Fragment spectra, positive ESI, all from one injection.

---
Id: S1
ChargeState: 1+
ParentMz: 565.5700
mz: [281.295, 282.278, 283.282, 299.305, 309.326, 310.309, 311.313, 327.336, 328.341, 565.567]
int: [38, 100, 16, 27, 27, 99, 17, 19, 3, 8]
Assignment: Likely N-[2-(hexadecanoylamino)ethyl]octadecanamide, CCCCCCCCCCCCCCCCCC(=O)NCCNC(=O)CCCCCCCCCCCCCCC or a close isomer (C36H72N2O2, [M+H]+). Class: Fatty Acyls. tR 5.7 min.
Chance of each structure for C36H72N2O2 [M+H]+: N-[2-(hexadecanoylamino)ethyl]octadecanamide, CCCCCCCCCCCCCCCCCC(=O)NCCNC(=O)CCCCCCCCCCCCCCC, p=73% | none of these, p=27%
Assigned peaks: 281.295 C18H37N2+ | 282.278 C18H36NO+ | 299.305 C18H39N2O+ | 309.326 C20H41N2+ | 310.309 C20H40NO+ | 327.336 C20H43N2O+ | 565.567 precursor

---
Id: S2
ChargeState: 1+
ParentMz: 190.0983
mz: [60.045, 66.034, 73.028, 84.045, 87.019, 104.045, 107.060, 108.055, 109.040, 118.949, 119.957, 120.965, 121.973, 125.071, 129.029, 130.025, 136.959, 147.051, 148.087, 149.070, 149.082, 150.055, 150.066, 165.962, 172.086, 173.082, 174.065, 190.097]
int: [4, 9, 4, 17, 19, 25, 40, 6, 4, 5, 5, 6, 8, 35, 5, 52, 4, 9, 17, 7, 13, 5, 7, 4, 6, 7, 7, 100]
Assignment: Tentative composition C10H12N3O+. This scan alone may not settle the call. tR 5.7 min.

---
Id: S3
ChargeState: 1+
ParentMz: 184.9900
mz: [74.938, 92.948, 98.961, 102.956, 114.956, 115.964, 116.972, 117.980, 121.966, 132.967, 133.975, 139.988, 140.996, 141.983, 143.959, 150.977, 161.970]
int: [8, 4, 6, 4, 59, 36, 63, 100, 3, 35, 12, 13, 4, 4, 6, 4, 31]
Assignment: Reads as inorganic or metal-containing ion. tR 5.7 min.

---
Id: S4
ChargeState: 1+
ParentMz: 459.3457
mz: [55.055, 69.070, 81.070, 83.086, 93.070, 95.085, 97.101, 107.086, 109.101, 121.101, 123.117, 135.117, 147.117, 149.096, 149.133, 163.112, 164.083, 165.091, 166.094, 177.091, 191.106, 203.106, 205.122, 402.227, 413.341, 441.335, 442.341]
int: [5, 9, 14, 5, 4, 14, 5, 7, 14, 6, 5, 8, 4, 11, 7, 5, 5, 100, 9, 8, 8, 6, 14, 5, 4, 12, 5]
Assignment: Ion C29H47O4+, likely [M+H]+ of C29H46O4; structure open. Class: Prenol lipids. tR 5.8 min.
Chance of each structure for C29H46O4 [M+H]+: CC(=CCCC(C)CCCC(C)CCCC1(C)CCc2c(C)c(O)c(C)c(C)c2O1)C(=O)O (in silico), p=9% | Cc1c(C)c2c(c(C=O)c1O)CCC(C)(C(=O)CCC(C)CCCC(C)CCCC(C)C)O2, p=7% | Cc1c(C)c2c(c(C)c1OCCCCC(=O)O)CCC(C)(C=CCC(C)CCCC(C)C)O2, p=4% | none of these, p=80%
Assigned peaks: 55.055 C4H7+ | 69.070 C5H9+ | 81.070 C6H9+ | 83.086 C6H11+ | 95.085 C7H11+ | 97.101 C7H13+ | 107.086 C8H11+ | 109.101 C8H13+ | 121.101 C9H13+ | 123.117 C9H15+ | 135.117 C10H15+ | 147.117 C11H15+ | 149.096 C10H13O+ | 149.133 C11H17+ | 163.112 C11H15O+ | 165.091 C10H13O2+ | 177.091 C11H13O2+ | 191.106 C12H15O2+ | 203.106 C13H15O2+ | 205.122 C13H17O2+ | 413.341 C28H45O2+ (CH2O2 lost) | 441.335 C29H45O3+ (H2O lost)

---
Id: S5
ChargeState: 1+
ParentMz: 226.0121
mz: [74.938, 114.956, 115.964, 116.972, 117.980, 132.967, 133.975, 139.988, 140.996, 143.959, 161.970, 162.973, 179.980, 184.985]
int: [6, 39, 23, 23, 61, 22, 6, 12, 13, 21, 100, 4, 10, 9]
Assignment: Reads as inorganic or metal-containing ion. tR 5.9 min.

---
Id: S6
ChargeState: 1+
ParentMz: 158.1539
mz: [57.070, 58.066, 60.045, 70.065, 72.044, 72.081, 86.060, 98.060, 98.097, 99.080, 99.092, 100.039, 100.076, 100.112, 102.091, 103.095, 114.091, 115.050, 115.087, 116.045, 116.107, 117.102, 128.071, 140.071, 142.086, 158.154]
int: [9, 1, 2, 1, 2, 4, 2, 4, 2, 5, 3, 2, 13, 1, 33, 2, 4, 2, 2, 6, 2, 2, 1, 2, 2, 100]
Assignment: Ion C9H20NO+, likely [M+H]+ of C9H19NO; structure open. tR 5.9 min.
Assigned peaks: 57.070 C4H9+ (C5H11NO lost) | 60.045 C2H6NO+ (C7H14 lost) | 72.044 C3H6NO+ (C6H14 lost) | 72.081 C4H10N+ (C5H10O lost) | 86.060 C4H8NO+ (C5H12 lost) | 98.097 C6H12N+ (C3H8O lost) | 99.080 C6H11O+ (C3H9N lost) | 100.076 C5H10NO+ (C4H10 lost) | 100.112 C6H14N+ (C3H6O lost) | 102.091 C5H12NO+ (C4H8 lost) | 114.091 C6H12NO+ (C3H8 lost) | 116.107 C6H14NO+ (C3H6 lost) | 158.154 precursor

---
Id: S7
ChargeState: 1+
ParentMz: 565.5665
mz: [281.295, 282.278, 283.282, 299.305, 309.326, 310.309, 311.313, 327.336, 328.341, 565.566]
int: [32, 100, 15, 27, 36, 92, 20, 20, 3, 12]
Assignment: Likely N-[2-(hexadecanoylamino)ethyl]octadecanamide, CCCCCCCCCCCCCCCCCC(=O)NCCNC(=O)CCCCCCCCCCCCCCC or a close isomer (C36H72N2O2, [M+H]+). Class: Fatty Acyls. tR 5.9 min.
Chance of each structure for C36H72N2O2 [M+H]+: N-[2-(hexadecanoylamino)ethyl]octadecanamide, CCCCCCCCCCCCCCCCCC(=O)NCCNC(=O)CCCCCCCCCCCCCCC, p=73% | none of these, p=27%
Assigned peaks: 281.295 C18H37N2+ | 282.278 C18H36NO+ | 299.305 C18H39N2O+ | 309.326 C20H41N2+ | 310.309 C20H40NO+ | 327.336 C20H43N2O+ | 565.566 precursor

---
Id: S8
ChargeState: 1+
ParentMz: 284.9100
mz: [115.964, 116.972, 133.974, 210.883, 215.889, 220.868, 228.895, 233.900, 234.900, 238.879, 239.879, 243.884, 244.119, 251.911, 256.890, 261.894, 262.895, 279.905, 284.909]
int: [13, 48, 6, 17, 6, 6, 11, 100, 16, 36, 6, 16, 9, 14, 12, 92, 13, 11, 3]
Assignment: Reads as inorganic or metal-containing ion. tR 5.9 min.

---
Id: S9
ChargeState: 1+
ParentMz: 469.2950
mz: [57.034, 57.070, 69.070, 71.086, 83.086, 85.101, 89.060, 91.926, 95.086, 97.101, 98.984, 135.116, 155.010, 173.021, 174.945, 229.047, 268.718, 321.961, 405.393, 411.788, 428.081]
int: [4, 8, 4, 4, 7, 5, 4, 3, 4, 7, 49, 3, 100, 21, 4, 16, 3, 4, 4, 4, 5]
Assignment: Tentatively the lipid LPG O-16:1 (C22H45O8P, [M+H]+). tR 5.9 min.
Assigned peaks: 57.034 C3H5O+ | 57.070 C4H9+ | 71.086 C5H11+ | 83.086 C6H11+ | 85.101 C6H13+ | 89.060 C4H9O2+ | 97.101 C7H13+ | 98.984 H4O4P+ | 155.010 C3H8O5P+ | 173.021 C3H10O6P+ | 229.047 C6H14O7P+

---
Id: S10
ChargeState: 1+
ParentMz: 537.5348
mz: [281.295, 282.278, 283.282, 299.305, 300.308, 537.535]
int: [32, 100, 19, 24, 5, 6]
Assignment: Tentatively N-[2-(hexadecanoylamino)ethyl]hexadecanamide, CCCCCCCCCCCCCCCC(=O)NCCNC(=O)CCCCCCCCCCCCCCC or a related isomer (C34H68N2O2, [M+H]+). Class: Fatty Acyls. tR 5.9 min.
Chance of each structure for C34H68N2O2 [M+H]+: N-[2-(hexadecanoylamino)ethyl]hexadecanamide, CCCCCCCCCCCCCCCC(=O)NCCNC(=O)CCCCCCCCCCCCCCC, p=68% | none of these, p=32%
Assigned peaks: 281.295 C18H37N2+ | 282.278 C18H36NO+ | 299.305 C18H39N2O+ | 537.535 precursor

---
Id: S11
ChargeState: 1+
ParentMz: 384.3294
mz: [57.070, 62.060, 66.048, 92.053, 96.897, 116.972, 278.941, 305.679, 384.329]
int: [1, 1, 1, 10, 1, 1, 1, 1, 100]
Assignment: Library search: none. Formula candidates: C23H46NOS+ (score 0.10, explains 52%). Fragments with one fitting formula: 62.060 C2H8NO+, 57.070 C4H9+. tR 5.9 min.

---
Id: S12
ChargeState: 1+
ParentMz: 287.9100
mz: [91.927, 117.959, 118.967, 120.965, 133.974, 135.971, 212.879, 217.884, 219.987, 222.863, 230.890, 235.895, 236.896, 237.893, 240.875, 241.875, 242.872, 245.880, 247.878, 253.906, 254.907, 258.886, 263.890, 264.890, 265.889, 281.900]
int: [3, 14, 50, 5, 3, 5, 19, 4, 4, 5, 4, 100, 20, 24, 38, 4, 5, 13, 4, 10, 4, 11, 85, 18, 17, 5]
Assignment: Reads as inorganic or metal-containing ion. tR 6.0 min.

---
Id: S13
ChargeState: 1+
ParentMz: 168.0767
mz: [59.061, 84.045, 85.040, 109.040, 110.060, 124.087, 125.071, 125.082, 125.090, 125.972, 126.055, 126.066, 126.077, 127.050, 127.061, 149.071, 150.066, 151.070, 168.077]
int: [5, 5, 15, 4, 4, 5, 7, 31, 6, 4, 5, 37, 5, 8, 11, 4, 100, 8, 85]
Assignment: Ion C7H10N3O2+, likely [M+H]+ of C7H9N3O2; structure open. tR 6.0 min.
Assigned peaks: 59.061 C2H7N2+ (C5H3NO2 lost) | 84.045 C4H6NO+ (C3H4N2O lost) | 85.040 C3H5N2O+ (C4H5NO lost) | 124.087 C6H10N3+ (CO2 lost) | 125.071 C6H9N2O+ (HNCO lost) | 126.055 C6H8NO2+ (CH2N2 lost) | 126.066 C5H8N3O+ (C2H2O lost) | 127.050 C5H7N2O2+ (C2H3N lost) | 150.066 C7H8N3O+ (H2O lost) | 168.077 precursor

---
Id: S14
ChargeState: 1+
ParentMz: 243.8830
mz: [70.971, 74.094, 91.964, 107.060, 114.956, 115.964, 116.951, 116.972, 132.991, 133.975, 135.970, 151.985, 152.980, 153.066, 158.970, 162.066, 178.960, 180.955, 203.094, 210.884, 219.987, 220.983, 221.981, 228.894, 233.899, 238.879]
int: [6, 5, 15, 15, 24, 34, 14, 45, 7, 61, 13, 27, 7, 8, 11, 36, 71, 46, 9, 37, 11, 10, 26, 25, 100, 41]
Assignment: Reads as inorganic or metal-containing ion. tR 6.0 min.

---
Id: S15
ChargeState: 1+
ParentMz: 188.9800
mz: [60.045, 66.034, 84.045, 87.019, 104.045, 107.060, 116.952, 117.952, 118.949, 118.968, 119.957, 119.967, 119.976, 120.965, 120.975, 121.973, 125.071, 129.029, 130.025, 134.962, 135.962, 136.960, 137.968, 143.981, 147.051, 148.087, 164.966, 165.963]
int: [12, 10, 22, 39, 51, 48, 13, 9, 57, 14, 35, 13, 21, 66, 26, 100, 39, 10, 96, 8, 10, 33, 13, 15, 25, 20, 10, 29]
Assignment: Reads as inorganic or metal-containing ion. tR 6.1 min.

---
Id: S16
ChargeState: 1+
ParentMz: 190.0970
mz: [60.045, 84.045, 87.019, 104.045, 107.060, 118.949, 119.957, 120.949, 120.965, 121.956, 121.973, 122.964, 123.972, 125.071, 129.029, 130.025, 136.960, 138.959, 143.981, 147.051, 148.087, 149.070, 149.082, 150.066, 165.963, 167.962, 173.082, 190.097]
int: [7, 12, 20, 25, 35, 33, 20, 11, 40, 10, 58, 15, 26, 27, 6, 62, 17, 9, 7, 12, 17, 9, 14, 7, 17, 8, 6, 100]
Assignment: Ion formula C10H12N3O+; adduct and structure open. Another ion of the same compound would help confirm this. Much of the strong signal is not assigned to this ion. tR 6.1 min.

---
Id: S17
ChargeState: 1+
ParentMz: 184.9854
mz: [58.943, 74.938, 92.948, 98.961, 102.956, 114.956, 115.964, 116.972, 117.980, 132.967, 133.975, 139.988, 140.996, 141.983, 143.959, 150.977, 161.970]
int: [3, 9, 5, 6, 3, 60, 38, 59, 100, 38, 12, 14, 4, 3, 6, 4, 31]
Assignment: Reads as inorganic or metal-containing ion. tR 6.1 min.

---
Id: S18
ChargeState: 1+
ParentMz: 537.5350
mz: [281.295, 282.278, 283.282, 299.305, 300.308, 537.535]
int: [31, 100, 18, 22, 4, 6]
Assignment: Tentatively N-[2-(hexadecanoylamino)ethyl]hexadecanamide, CCCCCCCCCCCCCCCC(=O)NCCNC(=O)CCCCCCCCCCCCCCC or a related isomer (C34H68N2O2, [M+H]+). Class: Fatty Acyls. tR 6.1 min.
Chance of each structure for C34H68N2O2 [M+H]+: N-[2-(hexadecanoylamino)ethyl]hexadecanamide, CCCCCCCCCCCCCCCC(=O)NCCNC(=O)CCCCCCCCCCCCCCC, p=68% | none of these, p=32%
Assigned peaks: 281.295 C18H37N2+ | 282.278 C18H36NO+ | 299.305 C18H39N2O+ | 537.535 precursor

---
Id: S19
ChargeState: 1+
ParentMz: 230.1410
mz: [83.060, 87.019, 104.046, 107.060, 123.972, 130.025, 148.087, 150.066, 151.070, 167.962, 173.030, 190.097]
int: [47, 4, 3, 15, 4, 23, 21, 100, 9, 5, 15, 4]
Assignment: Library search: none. Formula: undetermined. Fragments with one fitting formula: 107.060 C6H7N2+, 83.060 C4H7N2+. tR 6.1 min.

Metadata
Source: Mus musculus
Acquired on: Q Exactive
Preparation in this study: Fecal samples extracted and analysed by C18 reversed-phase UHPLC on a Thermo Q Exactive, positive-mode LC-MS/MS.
Time: before sleep disruption
Latitude and longitude as deposited: 42.06 N, 87.67 W
Medium: high-fat diet
Strain: C57BL/6N
Method: C18 RP UHPLC, Q Exactive, positive mode
Treatment: control (no sleep disruption)
Material: feces
Study: ONR MouseStudy
Keywords: Sleep Disruption
